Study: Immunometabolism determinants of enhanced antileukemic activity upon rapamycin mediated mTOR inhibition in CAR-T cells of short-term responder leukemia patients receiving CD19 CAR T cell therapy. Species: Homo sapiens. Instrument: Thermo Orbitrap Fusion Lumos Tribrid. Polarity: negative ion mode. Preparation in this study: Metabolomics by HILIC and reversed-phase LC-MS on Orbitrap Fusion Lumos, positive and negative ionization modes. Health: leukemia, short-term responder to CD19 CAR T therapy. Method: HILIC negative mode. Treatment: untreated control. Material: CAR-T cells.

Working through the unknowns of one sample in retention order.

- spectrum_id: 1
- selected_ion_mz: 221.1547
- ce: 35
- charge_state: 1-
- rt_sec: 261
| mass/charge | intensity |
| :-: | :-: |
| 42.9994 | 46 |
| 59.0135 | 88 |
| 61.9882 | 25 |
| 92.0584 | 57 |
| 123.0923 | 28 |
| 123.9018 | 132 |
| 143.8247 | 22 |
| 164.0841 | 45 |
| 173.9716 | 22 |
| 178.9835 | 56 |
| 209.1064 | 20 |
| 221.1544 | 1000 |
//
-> The ion is C14H21O2-.

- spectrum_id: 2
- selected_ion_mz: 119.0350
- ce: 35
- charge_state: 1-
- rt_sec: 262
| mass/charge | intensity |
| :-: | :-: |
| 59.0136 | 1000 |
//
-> The ion is C4H7O4-. This ion alone may not settle the call. Confidence 0.96. The spectrum may be mixed.
Peak assignments: 59.0136 C2H3O2- (loss of C2H4O2)

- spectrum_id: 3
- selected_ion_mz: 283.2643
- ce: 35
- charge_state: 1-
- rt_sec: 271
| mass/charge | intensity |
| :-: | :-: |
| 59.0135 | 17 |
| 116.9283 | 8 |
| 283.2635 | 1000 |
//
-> C18H35O2-; most likely C18H36O2 as [M-H]-. No structure assigned. This scan alone may not settle the call. Confidence 0.71.
Peak assignments: 59.0135 C2H3O2-; 283.2635 precursor
Structure candidates for C18H36O2 [M-H]-, most likely first: Palmityl acetate, CCCCCCCCCCCCCCCCOC(C)=O (0.31); none of these (0.69)
